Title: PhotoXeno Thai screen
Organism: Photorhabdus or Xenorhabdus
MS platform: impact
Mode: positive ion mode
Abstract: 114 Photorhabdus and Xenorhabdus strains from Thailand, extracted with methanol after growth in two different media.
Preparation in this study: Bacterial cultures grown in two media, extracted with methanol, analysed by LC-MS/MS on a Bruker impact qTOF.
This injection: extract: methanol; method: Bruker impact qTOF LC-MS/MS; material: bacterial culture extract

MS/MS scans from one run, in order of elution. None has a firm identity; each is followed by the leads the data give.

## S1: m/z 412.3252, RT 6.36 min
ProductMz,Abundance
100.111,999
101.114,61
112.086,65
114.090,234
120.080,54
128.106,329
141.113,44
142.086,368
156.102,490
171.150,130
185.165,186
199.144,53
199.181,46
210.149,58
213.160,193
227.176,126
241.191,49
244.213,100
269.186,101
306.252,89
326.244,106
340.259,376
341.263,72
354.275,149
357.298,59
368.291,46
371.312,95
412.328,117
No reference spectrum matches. Formula: undetermined. Fragments with one fitting formula: 100.111 C6H14N+.

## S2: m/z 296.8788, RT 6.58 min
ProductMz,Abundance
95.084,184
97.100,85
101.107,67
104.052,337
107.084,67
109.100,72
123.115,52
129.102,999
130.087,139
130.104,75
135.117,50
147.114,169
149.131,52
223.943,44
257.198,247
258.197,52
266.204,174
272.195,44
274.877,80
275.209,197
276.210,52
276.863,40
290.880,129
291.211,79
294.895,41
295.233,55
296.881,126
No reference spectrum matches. Formula: undetermined.

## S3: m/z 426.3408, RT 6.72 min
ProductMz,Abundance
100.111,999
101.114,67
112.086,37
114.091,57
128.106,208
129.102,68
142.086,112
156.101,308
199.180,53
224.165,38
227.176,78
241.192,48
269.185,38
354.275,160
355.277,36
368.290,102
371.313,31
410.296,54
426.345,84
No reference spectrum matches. Formula: undetermined. Fragments with one fitting formula: 100.111 C6H14N+.

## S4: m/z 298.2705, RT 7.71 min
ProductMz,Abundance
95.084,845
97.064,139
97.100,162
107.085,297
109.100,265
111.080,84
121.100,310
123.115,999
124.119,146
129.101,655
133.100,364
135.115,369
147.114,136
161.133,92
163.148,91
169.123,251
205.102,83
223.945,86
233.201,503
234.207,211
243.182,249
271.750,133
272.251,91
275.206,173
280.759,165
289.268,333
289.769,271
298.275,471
Best ion formula, uncertain: C18H36NO2+. A better scan would help confirm this. Confidence 0.67.
Peak assignments: 298.275 C18H36NO2+ precursor; 169.123 C10H17O2+; 163.148 C12H19+; 161.133 C12H17+; 147.114 C11H15+; 135.115 C10H15+; 133.100 C10H13+; 123.115 C9H15+; 121.100 C9H13+; 111.080 C7H11O+; 109.100 C8H13+; 107.085 C8H11+; 97.100 C7H13+; 97.064 C6H9O+; 95.084 C7H11+

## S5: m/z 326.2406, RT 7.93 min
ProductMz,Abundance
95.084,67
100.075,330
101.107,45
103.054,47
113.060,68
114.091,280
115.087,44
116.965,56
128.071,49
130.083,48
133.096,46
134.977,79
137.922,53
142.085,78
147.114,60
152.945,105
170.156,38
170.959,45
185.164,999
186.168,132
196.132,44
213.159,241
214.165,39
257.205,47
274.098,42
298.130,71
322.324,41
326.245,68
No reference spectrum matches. Candidate ion formulas, none certain: C17H32N3O3+ 0.25.

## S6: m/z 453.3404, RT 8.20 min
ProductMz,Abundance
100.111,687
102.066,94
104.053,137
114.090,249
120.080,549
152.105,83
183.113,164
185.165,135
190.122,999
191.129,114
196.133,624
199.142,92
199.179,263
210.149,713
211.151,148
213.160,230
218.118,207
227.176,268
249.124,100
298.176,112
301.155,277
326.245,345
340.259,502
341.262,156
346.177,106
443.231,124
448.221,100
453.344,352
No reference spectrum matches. Candidate ion formulas, none certain: C24H45N4O4+ 0.11. Fragments with one fitting formula: 100.111 C6H14N+.

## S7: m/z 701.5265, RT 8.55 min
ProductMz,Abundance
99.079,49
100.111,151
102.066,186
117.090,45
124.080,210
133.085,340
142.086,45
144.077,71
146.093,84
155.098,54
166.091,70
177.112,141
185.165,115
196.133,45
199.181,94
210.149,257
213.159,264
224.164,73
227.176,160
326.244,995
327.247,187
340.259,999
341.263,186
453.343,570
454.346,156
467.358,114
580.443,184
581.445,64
Likely Rhabdopeptide 700.5, CNC(C(=O)N(C)C(CC(C)C)C(=O)N(C)C(C(=O)N(C)C(C(=O)N(C)C(C(=O)NCCc1ccccc1)C(C)C)C(C)C)C(C)C)C(C)C or a close isomer (C39H68N6O5, [M+H]+). Class: Carboxylic acids and derivatives. Confidence 0.70.
Peak assignments: 224.164 C13H22NO2+; 213.159 C11H21N2O2+; 210.149 C12H20NO2+; 199.181 C11H23N2O+; 196.133 C11H18NO2+; 185.165 C10H21N2O+; 144.077 C5H10N3O2+; 142.086 C7H12NO2+; 117.090 C6H13O2+; 102.066 C3H8N3O+; 100.111 C6H14N+; 99.079 C6H11O+

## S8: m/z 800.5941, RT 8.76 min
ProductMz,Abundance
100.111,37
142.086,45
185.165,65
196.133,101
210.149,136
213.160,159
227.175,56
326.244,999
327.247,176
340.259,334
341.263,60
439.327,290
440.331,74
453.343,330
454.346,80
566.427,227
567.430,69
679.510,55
C44H78N7O6+; most likely C44H77N7O6 as [M+H]+. No structure assigned. Confidence 0.76.
Possible structures for C44H77N7O6 [M+H]+ (probability): Rhabdopeptide 5, CNC(CC(C)C)C(=O)N(C)C(C(=O)NC(C(=O)N(C)C(C(=O)N(C)C(C(=O)N(C)C(C(=O)NCCc1ccccc1)C(C)C)C(C)C)C(C)C)C(C)C)C(C)C: 15%; CNC(CC(C)C)C(=O)NC(C(=O)N(C)C(C(=O)N(C)C(C(=O)N(C)C(C(=O)N(C)C(C(=O)NCCc1ccccc1)C(C)C)C(C)C)C(C)C)C(C)C)C(C)C: 5%; CC(C)C(NC(=O)C(C(C)C)N(C)C)C(=O)N(C)C(C(=O)N(C)C(C(=O)N(C)C(C(=O)N(C)C(C(=O)NCCc1ccccc1)C(C)C)C(C)C)C(C)C)C(C)C (in silico): 5%; something else: 75%
Peak assignments: 227.175 C12H23N2O2+; 213.160 C11H21N2O2+; 210.149 C12H20NO2+; 196.133 C11H18NO2+; 185.165 C10H21N2O+; 142.086 C7H12NO2+
